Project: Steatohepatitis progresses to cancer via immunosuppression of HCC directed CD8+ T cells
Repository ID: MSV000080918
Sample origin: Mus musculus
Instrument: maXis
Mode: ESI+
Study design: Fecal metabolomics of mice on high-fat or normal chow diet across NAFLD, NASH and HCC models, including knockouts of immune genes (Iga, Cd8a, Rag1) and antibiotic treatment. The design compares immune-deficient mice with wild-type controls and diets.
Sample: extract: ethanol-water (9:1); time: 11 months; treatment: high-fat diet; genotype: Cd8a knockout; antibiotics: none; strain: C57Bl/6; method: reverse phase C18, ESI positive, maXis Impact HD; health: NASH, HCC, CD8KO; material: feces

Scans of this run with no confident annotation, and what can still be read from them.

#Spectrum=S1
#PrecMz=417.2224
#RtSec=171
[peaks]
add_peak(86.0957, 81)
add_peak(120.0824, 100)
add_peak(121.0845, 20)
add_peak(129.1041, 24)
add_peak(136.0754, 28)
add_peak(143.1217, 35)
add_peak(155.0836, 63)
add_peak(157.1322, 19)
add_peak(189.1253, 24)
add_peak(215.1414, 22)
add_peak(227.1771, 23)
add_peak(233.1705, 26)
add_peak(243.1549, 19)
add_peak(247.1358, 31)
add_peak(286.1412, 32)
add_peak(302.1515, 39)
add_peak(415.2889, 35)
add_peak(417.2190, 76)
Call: Low-mass fragments fit 86.0957 C5H12N+. Commonly read as 86.0957 (leucine or isoleucine immonium), though other structures fit.

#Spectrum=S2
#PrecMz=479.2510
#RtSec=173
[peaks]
add_peak(86.0957, 26) (C5H12N+)
add_peak(116.0684, 23)
add_peak(120.0821, 86) (C8H10N+)
add_peak(129.1053, 17)
add_peak(136.0763, 26) (C8H10NO+)
add_peak(187.1079, 24)
add_peak(215.1440, 20) (C15H19O+)
add_peak(217.1586, 31) (C15H21O+)
add_peak(219.1457, 18)
add_peak(229.1556, 17)
add_peak(235.1117, 35)
add_peak(263.1003, 39)
add_peak(362.1735, 42) (C18H24N3O5+)
add_peak(422.2646, 17)
add_peak(461.2422, 17)
add_peak(476.2466, 27)
add_peak(477.2443, 22)
add_peak(479.2467, 100) (precursor)
Call: Ion formula probably C21H36N4NaO7+. This ion alone may not settle the call. Estimated probability 0.69.

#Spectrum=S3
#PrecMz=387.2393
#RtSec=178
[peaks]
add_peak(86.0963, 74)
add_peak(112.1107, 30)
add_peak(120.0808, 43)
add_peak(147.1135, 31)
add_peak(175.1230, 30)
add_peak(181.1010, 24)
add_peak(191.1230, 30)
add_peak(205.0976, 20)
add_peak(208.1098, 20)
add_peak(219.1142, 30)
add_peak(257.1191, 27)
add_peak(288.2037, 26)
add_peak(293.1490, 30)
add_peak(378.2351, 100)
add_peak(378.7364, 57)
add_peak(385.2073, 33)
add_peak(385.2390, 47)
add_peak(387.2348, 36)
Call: Low-mass fragments fit 112.1107 C7H14N+, 86.0963 C5H12N+. Commonly read as 86.0963 (leucine or isoleucine immonium), though other structures fit.

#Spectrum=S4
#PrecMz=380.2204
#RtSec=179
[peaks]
add_peak(86.0976, 42) (C5H12N+)
add_peak(116.0712, 11) (C5H10NO2+)
add_peak(120.0811, 100) (C8H10N+)
add_peak(121.0844, 12)
add_peak(176.1071, 26) (C11H14NO+)
add_peak(185.1658, 46) (C10H21N2O+)
add_peak(187.1484, 15) (C14H19+)
add_peak(188.1533, 9)
add_peak(213.1616, 62)
add_peak(221.1298, 49) (C12H17N2O2+)
add_peak(233.1523, 35) (C15H21O2+)
add_peak(234.1501, 10) (C14H20NO2+)
add_peak(249.1257, 75)
add_peak(250.1312, 19)
add_peak(333.1607, 9)
add_peak(362.2037, 9) (C19H28N3O4+)
add_peak(378.2362, 19)
add_peak(380.2193, 35) (precursor)
Call: [M+H]+ of C19H29N3O5; a weak lead is Phe-Leu-Thr, CC(C)CC(NC(=O)C(N)Cc1ccccc1)C(=O)NC(C(=O)O)C(C)O or something close to it. Estimated probability 0.50.

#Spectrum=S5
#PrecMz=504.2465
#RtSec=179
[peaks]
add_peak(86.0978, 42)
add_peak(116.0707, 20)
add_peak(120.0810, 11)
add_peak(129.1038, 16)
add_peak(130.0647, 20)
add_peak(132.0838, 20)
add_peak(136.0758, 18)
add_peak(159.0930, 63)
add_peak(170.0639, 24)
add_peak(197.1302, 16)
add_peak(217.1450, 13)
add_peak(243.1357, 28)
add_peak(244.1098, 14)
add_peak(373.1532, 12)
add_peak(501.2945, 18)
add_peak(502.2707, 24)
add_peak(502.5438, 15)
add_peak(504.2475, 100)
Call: Low-mass fragments fit 129.1038 C6H13N2O+, 120.0810 C8H10N+, 116.0707 C5H10NO2+, 86.0978 C5H12N+. Commonly read as 120.0810 (phenylalanine immonium), 86.0978 (leucine or isoleucine immonium), though other structures fit.

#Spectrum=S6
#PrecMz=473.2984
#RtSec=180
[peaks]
add_peak(86.0961, 100) (C5H12N+)
add_peak(116.0715, 24) (C5H10NO2+)
add_peak(120.0799, 26) (C8H10N+)
add_peak(197.1286, 40) (C10H17N2O2+)
add_peak(201.1278, 55) (C14H17O+)
add_peak(215.1419, 47) (C15H19O+)
add_peak(229.1213, 34) (C15H17O2+)
add_peak(229.1574, 72) (C16H21O+)
add_peak(231.1749, 29) (C16H23O+)
add_peak(243.1364, 77)
add_peak(245.1880, 23)
add_peak(342.2044, 40)
add_peak(356.2175, 52) (C17H30N3O5+)
add_peak(357.2231, 23)
add_peak(471.2106, 23)
add_peak(471.2464, 22)
add_peak(471.2811, 53)
add_peak(473.2995, 100) (precursor)
Call: Ion formula probably C22H41N4O7+. A better scan would help confirm this. Estimated probability 0.72.

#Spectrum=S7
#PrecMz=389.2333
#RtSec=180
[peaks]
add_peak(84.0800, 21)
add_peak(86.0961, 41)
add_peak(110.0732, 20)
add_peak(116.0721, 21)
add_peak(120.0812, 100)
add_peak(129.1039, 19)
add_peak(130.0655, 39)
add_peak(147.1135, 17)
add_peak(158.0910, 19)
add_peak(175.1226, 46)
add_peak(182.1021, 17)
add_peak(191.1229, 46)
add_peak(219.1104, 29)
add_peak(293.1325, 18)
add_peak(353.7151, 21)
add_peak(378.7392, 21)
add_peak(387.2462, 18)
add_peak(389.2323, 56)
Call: Low-mass fragments fit 130.0655 C9H8N+, 129.1039 C6H13N2O+, 120.0812 C8H10N+, 116.0721 C5H10NO2+, 86.0961 C5H12N+, 84.0800 C5H10N+. Commonly read as 130.0655 (indole methylene), 120.0812 (phenylalanine immonium), 86.0961 (leucine or isoleucine immonium), though other structures fit.

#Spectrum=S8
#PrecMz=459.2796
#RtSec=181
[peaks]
add_peak(86.0956, 76) (C5H12N+)
add_peak(120.0802, 24) (C8H10N+)
add_peak(132.1017, 9) (C6H14NO2+)
add_peak(157.0995, 12) (C12H13+)
add_peak(159.0912, 10) (C10H11N2+)
add_peak(173.0940, 15)
add_peak(189.0903, 11) (C12H13O2+)
add_peak(200.1400, 11) (C9H18N3O2+)
add_peak(201.0885, 21) (C8H13N2O4+)
add_peak(201.1246, 37) (C9H17N2O3+)
add_peak(205.0995, 11) (C16H13+)
add_peak(229.1190, 23) (C10H17N2O4+)
add_peak(229.1560, 100)
add_peak(231.1697, 10) (C11H23N2O3+)
add_peak(328.1920, 12) (C20H26NO3+)
add_peak(343.2050, 9) (C20H27N2O3+)
add_peak(457.2727, 23)
add_peak(459.2827, 51) (precursor)
Call: Ion formula probably C21H39N4O7+. A better scan would help confirm this. Estimated probability 0.65.

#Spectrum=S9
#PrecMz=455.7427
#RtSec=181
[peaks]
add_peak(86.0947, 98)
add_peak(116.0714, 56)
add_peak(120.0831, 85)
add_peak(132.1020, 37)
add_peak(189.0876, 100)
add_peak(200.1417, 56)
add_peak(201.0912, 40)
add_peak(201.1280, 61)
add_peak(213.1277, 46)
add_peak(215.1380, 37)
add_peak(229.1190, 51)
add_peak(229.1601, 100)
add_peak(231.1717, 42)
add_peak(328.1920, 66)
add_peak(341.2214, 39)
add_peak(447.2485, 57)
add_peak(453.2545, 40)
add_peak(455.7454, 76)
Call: Low-mass fragments fit 116.0714 C5H10NO2+, 86.0947 C5H12N+. Commonly read as 86.0947 (leucine or isoleucine immonium), though other structures fit.

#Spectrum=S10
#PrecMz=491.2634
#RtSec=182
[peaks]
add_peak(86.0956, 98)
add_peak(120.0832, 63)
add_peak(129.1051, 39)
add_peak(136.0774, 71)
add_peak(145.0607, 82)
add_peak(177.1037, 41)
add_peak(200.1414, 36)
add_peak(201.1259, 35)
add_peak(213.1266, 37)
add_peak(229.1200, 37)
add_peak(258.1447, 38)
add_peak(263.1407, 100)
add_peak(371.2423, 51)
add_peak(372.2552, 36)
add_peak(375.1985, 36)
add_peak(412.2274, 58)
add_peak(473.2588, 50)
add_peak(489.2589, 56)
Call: Low-mass fragments fit 86.0956 C5H12N+. Commonly read as 86.0956 (leucine or isoleucine immonium), though other structures fit.

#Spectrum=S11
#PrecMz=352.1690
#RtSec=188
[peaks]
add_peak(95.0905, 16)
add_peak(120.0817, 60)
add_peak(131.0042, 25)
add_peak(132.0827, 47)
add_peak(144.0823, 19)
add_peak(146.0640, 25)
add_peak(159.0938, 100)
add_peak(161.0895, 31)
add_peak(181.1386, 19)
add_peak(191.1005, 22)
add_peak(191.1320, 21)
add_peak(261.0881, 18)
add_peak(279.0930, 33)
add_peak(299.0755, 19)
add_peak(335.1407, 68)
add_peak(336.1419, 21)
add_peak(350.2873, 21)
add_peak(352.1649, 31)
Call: Composition C20H22N3O3+; not identified further. A better scan would help confirm this. Much of the strong signal is not assigned to this ion.

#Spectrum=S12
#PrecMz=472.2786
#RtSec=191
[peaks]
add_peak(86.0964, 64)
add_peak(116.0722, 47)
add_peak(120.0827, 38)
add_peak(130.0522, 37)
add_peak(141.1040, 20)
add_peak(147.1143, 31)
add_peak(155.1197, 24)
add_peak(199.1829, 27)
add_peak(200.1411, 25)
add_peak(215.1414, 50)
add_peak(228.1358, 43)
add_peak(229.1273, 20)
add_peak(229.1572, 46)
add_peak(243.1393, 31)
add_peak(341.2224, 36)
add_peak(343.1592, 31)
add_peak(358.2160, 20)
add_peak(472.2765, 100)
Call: Low-mass fragments fit 116.0722 C5H10NO2+, 86.0964 C5H12N+. Commonly read as 86.0964 (leucine or isoleucine immonium), though other structures fit.

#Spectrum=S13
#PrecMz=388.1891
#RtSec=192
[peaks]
add_peak(98.0607, 18) (C5H8NO+)
add_peak(116.0714, 100) (C5H10NO2+)
add_peak(120.0820, 15) (C8H10N+)
add_peak(124.0772, 31) (C7H10NO+)
add_peak(126.0559, 34) (C6H8NO2+)
add_peak(130.0678, 15)
add_peak(136.0735, 21)
add_peak(180.1048, 45)
add_peak(181.1068, 24) (C7H17O5+)
add_peak(230.1292, 15) (C13H16N3O+)
add_peak(245.1303, 30)
add_peak(258.1223, 18) (C14H16N3O2+)
add_peak(273.1276, 23)
add_peak(274.1289, 20)
add_peak(303.1730, 40)
add_peak(304.1743, 29)
add_peak(386.2218, 19)
add_peak(388.1941, 23)
Call: C20H26N3O5+; most likely C20H25N3O5 as [M+H]+. No structure assigned. Likely class: Carboxylic acids and derivatives. A better scan would help confirm this. Estimated probability 0.92.
Candidates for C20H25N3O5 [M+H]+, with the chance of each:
  O=CN1CCCC1C(=O)NC(Cc1ccccc1)C(=O)N1CCCC1C(=O)O (in silico), p=0.18
  none of these, p=0.82

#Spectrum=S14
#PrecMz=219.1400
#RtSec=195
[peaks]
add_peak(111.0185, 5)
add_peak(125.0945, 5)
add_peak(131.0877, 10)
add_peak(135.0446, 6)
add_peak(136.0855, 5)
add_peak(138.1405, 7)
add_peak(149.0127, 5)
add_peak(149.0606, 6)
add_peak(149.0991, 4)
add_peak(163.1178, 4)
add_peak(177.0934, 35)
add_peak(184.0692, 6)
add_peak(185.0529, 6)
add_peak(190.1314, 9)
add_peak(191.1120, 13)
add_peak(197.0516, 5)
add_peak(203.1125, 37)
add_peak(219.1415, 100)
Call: Losses from the precursor: C3H6 to 177.0934.

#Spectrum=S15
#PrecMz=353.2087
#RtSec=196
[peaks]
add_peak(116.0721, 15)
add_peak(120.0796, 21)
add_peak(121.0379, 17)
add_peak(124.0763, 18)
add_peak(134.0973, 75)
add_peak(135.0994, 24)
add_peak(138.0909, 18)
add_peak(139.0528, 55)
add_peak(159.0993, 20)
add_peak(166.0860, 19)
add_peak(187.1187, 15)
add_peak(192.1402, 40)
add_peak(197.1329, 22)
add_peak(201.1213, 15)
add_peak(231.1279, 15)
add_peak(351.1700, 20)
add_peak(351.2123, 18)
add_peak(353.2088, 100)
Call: Low-mass fragments fit 116.0721 C5H10NO2+.

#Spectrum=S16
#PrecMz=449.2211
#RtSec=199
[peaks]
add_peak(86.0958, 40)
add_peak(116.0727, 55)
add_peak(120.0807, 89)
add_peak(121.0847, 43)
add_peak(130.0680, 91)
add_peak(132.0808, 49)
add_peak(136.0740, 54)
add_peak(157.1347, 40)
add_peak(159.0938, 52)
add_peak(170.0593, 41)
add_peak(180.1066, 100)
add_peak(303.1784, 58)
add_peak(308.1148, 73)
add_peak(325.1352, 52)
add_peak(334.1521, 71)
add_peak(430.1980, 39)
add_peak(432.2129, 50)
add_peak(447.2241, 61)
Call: Low-mass fragments fit 86.0958 C5H12N+. Commonly read as 86.0958 (leucine or isoleucine immonium), though other structures fit.

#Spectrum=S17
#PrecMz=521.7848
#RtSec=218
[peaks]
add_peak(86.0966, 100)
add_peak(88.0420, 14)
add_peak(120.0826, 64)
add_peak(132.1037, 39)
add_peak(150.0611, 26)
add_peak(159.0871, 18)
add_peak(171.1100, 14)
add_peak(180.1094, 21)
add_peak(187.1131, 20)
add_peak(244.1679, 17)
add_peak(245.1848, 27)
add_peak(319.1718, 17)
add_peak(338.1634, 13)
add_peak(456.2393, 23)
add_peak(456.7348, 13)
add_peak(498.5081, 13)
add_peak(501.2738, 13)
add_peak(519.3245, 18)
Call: Low-mass fragments fit 86.0966 C5H12N+. Commonly read as 86.0966 (leucine or isoleucine immonium), though other structures fit.

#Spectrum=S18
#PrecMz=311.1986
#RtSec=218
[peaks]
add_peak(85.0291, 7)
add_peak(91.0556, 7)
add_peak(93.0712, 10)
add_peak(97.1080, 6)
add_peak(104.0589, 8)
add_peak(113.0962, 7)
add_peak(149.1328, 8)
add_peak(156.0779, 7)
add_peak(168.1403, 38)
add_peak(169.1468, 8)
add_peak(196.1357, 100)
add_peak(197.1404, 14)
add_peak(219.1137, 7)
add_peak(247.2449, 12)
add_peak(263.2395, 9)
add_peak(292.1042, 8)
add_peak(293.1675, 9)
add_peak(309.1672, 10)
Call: Ion formula probably C16H27N2O4+. A better scan would help confirm this. Much of the strong signal is not assigned to this ion.

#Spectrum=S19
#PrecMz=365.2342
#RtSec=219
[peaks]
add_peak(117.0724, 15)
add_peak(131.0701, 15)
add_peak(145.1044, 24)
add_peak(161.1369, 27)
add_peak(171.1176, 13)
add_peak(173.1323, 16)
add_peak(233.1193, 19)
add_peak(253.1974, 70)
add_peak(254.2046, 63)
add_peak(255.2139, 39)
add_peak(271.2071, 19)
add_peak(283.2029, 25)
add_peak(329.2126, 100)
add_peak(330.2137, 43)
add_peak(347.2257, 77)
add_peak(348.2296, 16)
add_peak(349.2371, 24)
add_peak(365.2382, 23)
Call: Ion formula probably C21H33O5+.

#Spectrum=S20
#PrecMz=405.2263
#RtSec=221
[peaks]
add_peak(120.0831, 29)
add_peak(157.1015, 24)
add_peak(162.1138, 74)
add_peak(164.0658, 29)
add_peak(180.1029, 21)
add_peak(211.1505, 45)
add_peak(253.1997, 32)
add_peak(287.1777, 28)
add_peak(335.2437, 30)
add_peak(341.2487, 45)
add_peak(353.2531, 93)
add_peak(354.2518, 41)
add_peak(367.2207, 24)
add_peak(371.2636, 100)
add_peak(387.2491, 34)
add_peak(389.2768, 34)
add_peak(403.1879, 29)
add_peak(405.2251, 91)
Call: Ion formula probably C21H34NaO6+. This ion alone may not settle the call. Much of the strong signal is not assigned to this ion.

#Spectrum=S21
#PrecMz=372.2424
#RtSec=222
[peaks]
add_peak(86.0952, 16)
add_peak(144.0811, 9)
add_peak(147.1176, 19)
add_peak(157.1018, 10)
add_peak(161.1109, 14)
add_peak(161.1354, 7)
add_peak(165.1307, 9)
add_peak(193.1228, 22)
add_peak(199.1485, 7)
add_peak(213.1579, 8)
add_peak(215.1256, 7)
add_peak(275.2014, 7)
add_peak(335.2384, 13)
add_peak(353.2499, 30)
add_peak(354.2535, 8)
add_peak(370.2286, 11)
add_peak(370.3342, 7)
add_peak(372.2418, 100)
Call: Low-mass fragments fit 144.0811 C10H10N+, 86.0952 C5H12N+. Commonly read as 86.0952 (leucine or isoleucine immonium), though other structures fit.

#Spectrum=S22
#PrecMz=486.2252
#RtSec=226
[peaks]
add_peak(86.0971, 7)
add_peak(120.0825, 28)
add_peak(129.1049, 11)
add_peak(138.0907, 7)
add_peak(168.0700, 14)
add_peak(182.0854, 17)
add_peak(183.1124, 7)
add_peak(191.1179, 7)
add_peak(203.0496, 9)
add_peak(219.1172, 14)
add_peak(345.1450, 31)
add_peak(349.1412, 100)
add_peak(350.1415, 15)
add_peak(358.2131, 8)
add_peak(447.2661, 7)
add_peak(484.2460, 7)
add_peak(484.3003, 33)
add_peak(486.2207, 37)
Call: Low-mass fragments fit 86.0971 C5H12N+.

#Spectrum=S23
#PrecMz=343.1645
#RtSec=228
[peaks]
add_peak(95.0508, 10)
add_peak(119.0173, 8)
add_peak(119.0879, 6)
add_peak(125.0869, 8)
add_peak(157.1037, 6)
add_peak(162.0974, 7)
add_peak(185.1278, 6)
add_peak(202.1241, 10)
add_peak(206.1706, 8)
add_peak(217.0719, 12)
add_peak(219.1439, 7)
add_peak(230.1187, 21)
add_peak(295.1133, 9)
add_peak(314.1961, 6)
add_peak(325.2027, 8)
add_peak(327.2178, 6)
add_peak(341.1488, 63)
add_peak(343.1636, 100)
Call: Ion formula probably C19H23N2O4+. A better scan would help confirm this.

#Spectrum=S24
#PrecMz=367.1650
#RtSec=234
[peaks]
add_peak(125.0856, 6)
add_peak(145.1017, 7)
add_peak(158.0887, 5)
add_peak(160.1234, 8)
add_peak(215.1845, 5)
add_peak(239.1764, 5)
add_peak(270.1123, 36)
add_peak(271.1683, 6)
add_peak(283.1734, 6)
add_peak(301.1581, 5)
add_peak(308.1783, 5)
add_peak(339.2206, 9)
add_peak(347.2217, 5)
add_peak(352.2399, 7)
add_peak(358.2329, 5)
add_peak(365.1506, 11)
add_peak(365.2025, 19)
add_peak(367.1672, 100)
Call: Low-mass fragments fit 145.1017 C11H13+.

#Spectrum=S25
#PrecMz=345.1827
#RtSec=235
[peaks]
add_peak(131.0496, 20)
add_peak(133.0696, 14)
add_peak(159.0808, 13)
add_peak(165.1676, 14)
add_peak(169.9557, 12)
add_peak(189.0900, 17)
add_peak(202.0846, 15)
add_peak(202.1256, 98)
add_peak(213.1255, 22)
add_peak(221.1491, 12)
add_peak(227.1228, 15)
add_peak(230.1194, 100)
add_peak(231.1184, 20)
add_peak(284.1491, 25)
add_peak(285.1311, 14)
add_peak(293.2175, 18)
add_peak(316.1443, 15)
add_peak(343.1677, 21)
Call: Ion formula probably C19H25N2O4+. A better scan would help confirm this.
